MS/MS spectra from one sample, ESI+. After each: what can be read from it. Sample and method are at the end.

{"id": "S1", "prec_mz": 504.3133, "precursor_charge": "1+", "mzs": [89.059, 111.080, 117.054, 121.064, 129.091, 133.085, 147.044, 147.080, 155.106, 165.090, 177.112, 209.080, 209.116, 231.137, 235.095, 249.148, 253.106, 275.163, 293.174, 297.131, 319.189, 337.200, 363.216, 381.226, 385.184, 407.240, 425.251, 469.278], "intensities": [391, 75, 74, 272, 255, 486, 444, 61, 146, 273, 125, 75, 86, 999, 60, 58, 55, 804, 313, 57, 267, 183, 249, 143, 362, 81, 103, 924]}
Assigned ions: 469.278 C25H41O8+, 231.137 C15H19O2+. Likely formula C25H42O9 ([M+NH4]+, ion C25H46NO9+). It comes off at 12.2 min.

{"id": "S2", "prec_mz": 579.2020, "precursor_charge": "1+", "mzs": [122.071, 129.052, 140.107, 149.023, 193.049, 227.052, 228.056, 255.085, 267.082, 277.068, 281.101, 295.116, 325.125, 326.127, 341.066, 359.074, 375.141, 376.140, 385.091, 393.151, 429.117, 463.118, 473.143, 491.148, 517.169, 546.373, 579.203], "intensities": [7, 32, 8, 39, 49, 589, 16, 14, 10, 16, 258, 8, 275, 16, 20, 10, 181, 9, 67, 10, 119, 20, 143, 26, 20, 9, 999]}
Likely formula C26H36O13 ([M+Na]+, ion C26H36NaO13+). This scan alone may not settle the call. It comes off at 11.5 min.

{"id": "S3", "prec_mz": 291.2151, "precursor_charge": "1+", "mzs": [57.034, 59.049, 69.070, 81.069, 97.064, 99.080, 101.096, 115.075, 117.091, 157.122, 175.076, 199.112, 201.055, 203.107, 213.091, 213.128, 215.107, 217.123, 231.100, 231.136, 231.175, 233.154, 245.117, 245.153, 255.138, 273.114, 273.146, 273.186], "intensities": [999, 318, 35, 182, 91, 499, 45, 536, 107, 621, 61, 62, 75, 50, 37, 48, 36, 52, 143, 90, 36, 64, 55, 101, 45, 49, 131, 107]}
Fragment formulas: 157.122 C9H17O2+, 115.075 C6H11O2+, 99.080 C6H11O+, 81.069 C6H9+, 59.049 C3H7O+, 57.034 C3H5O+. [M+H]+ of C15H30O5; a weak lead is C=CCOCC(C)OCC(C)OCC(C)OCC(C)O or something close to it. It comes off at 11.4 min.
Structure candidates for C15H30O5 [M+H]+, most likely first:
  C=CCOCC(C)OCC(C)OCC(C)OCC(C)O (0.40)
  2-[2-[2-(2-prop-2-enoxypropoxy)propoxy]propoxy]propan-1-ol, C=CCOC(C)COC(C)COC(C)COC(C)CO (0.18)
  something else (0.42)

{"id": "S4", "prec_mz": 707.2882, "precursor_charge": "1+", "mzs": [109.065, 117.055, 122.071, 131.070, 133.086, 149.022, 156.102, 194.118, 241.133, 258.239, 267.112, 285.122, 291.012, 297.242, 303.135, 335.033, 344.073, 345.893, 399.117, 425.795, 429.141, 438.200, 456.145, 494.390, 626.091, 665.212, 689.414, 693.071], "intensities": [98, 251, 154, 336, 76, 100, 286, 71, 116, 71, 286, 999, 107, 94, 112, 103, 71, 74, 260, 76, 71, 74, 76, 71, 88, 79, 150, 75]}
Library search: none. Ranked ion formulas (unconfirmed): C37H47N4O6S2+ (score 0.12, explains 85%). Low-mass fragments fit 156.102 C8H14NO2+, 133.086 C6H13O3+, 131.070 C6H11O3+, 122.071 C6H8N3+, 117.055 C5H9O3+, 109.065 C7H9O+. It comes off at 11.9 min.

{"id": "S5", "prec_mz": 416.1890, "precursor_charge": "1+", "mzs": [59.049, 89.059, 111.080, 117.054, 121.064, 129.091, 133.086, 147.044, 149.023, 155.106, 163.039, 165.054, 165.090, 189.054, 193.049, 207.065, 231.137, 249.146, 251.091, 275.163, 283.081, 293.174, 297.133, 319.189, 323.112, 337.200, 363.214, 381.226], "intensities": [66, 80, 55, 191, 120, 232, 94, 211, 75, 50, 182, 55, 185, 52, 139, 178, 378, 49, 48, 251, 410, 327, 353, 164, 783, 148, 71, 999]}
Likely formula C19H26O9 ([M+NH4]+, ion C19H30NO9+). This scan alone may not settle the call. It comes off at 11.8 min.

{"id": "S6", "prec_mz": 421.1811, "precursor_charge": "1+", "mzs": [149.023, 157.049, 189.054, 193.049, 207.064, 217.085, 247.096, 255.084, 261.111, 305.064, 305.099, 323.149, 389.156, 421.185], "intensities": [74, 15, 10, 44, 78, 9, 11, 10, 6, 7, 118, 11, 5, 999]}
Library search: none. Ranked ion formulas (unconfirmed): C20H30NaO8+ (score 0.64, explains 91%). If right, neutral C20H30O8, [M+Na]+. Under C20H30NaO8+: main product ions: 305.099 C14H18NaO6+, 247.096 C14H15O4+, 207.064 C11H11O4+, 193.049 C10H9O4+, 157.049 C7H9O4+, 149.023 C8H5O3+. It comes off at 11.7 min.

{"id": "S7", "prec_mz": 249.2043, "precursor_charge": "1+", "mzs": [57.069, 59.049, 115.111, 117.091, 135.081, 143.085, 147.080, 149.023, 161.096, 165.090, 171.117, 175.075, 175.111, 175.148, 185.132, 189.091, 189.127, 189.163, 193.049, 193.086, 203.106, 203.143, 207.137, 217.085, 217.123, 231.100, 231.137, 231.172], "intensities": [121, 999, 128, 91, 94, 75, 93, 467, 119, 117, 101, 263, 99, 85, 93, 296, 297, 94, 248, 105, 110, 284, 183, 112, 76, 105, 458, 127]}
Main product ions: 115.111 C7H15O+, 59.049 C3H7O+, 57.069 C4H9+. Likely formula C13H28O4 ([M+H]+, ion C13H29O4+). It comes off at 12.2 min.

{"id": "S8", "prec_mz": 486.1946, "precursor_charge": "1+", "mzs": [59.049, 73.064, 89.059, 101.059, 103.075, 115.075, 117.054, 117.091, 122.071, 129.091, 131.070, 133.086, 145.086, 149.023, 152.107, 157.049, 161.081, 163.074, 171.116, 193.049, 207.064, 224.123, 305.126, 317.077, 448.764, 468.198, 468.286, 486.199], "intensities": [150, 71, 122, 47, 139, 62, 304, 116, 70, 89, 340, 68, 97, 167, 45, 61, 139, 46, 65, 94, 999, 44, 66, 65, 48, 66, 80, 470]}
Fragment formulas: 207.064 C11H11O4+, 149.023 C8H5O3+, 131.070 C6H11O3+, 117.054 C5H9O3+, 103.075 C5H11O2+, 59.049 C3H7O+. Likely formula C22H28O11 ([M+NH4]+, ion C22H32NO11+). It comes off at 11.2 min.

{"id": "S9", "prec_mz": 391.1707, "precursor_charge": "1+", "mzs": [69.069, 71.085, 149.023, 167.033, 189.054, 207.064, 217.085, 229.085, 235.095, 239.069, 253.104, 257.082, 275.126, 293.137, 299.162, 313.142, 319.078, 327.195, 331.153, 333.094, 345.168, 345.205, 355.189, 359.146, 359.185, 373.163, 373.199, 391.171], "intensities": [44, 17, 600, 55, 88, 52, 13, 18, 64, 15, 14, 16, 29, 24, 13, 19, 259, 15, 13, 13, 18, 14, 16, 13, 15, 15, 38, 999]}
Main product ions: 319.078 C14H16NaO7+, 189.054 C11H9O3+, 149.023 C8H5O3+. Tentative composition C19H28NaO7+. It comes off at 12.1 min.

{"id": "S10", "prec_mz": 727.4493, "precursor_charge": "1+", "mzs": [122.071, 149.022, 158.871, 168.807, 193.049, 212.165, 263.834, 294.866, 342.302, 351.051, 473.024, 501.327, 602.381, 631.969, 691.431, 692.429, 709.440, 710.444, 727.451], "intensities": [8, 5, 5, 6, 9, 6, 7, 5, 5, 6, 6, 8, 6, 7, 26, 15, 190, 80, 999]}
Fragment formulas: 709.440 C41H61N2O8+, 691.431 C41H59N2O7+, 193.049 C10H9O4+. Likely formula C41H62N2O9 ([M+H]+, ion C41H63N2O9+). It comes off at 11.8 min.

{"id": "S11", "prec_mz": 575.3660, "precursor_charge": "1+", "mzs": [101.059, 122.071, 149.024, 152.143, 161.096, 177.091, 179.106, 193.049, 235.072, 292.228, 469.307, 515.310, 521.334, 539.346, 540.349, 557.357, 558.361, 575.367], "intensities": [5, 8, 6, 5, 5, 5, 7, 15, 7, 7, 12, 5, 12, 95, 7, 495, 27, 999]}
Fragments: 557.357 C32H49N2O6+, 539.346 C32H47N2O5+. Tentative composition C32H51N2O7+. It comes off at 11.3 min.

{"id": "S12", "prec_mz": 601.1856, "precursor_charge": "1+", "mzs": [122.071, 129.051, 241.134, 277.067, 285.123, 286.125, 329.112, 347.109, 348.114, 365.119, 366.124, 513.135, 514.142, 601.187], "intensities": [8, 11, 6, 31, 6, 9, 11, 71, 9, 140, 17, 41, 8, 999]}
Fragments: 365.119 C16H22NaO8+, 347.109 C16H20NaO7+. Likely O=C(OCCOCCO)c1ccccc1C(=O)OCCOCCOC(=O)c1ccccc1C(=O)OCCOCCO (C28H34O13, [M+Na]+). It comes off at 11.0 min.
Structure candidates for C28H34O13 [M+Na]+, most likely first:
  O=C(OCCOCCO)c1ccccc1C(=O)OCCOCCOC(=O)c1ccccc1C(=O)OCCOCCO (0.71)
  something else (0.29)

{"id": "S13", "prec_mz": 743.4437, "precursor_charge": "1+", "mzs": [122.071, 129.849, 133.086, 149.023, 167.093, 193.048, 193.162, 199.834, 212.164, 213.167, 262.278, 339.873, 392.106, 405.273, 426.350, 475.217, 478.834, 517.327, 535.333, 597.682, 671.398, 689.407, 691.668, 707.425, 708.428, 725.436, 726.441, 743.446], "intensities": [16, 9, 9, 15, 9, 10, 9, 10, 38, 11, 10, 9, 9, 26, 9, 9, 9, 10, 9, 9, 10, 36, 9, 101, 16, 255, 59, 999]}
Main product ions: 725.436 C41H61N2O9+, 707.425 C41H59N2O8+, 212.164 C12H22NO2+. Tentative composition C41H63N2O10+. It comes off at 11.9 min.

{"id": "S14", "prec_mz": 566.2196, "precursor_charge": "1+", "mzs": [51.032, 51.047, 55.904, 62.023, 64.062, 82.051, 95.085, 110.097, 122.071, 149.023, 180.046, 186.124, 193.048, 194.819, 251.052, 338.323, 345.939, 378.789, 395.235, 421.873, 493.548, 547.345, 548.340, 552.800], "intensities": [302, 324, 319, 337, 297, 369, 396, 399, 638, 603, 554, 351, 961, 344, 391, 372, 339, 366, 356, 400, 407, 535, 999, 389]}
Tentative composition C27H36NO12+. This scan alone may not settle the call. It comes off at 12.2 min.

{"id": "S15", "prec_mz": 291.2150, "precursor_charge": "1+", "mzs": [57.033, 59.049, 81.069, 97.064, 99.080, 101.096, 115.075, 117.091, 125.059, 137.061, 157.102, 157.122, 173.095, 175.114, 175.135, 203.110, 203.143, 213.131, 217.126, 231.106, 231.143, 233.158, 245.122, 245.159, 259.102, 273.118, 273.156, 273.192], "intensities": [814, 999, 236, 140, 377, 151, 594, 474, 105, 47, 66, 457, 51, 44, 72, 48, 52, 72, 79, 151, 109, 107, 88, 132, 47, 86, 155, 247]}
Fragments: 157.122 C9H17O2+, 117.091 C6H13O2+, 115.075 C6H11O2+, 99.080 C6H11O+, 59.049 C3H7O+, 57.033 C3H5O+. [M+H]+ of C15H30O5; a weak lead is C=CCOCC(C)OCC(C)OCC(C)OCC(C)O or something close to it. It comes off at 11.0 min.
Structure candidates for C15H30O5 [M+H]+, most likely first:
  C=CCOCC(C)OCC(C)OCC(C)OCC(C)O (0.40)
  2-[2-[2-(2-prop-2-enoxypropoxy)propoxy]propoxy]propan-1-ol, C=CCOC(C)COC(C)COC(C)COC(C)CO (0.18)
  something else (0.42)

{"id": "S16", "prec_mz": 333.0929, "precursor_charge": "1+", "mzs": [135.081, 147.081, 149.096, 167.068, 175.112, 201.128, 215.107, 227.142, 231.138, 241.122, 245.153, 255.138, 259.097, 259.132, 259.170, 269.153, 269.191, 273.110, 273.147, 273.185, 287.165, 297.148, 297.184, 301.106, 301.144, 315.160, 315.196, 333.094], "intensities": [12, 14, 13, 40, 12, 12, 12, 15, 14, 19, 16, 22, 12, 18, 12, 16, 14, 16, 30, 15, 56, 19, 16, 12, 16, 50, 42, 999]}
Tentative composition C15H18NaO7+. Another ion of the same compound would help confirm this. It comes off at 11.4 min.

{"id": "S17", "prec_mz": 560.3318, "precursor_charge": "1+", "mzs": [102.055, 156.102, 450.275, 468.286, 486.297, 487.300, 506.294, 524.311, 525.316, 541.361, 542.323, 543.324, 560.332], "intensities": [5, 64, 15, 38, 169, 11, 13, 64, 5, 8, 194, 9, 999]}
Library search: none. No formula scored well. Losses from the precursor: H2O to 542.323, 2 H2O to 524.311. Low-mass fragments fit 156.102 C8H14NO2+. It comes off at 11.1 min.

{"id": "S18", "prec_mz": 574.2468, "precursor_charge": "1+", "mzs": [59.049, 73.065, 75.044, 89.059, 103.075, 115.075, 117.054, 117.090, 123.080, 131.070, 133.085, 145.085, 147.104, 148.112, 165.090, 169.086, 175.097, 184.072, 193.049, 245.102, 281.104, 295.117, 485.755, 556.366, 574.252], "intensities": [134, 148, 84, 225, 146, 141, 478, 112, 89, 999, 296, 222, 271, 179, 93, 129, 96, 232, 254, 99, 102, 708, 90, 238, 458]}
Tentative composition C26H40NO13+. This scan alone may not settle the call. It comes off at 11.5 min.

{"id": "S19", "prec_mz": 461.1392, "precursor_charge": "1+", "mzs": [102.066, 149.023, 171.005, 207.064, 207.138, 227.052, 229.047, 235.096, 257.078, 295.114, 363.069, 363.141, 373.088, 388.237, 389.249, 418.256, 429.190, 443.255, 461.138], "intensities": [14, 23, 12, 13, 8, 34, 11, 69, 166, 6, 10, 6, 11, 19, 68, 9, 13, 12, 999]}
Assigned ions: 373.088 C17H18NaO8+, 257.078 C13H14NaO4+, 235.096 C13H15O4+, 227.052 C8H12NaO6+, 207.064 C11H11O4+, 149.023 C8H5O3+. Likely formula C21H26O10 ([M+Na]+, ion C21H26NaO10+). It comes off at 11.6 min.

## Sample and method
Source given for the study: environmental samples
Instrument: LTQ Orbitrap Elite
Study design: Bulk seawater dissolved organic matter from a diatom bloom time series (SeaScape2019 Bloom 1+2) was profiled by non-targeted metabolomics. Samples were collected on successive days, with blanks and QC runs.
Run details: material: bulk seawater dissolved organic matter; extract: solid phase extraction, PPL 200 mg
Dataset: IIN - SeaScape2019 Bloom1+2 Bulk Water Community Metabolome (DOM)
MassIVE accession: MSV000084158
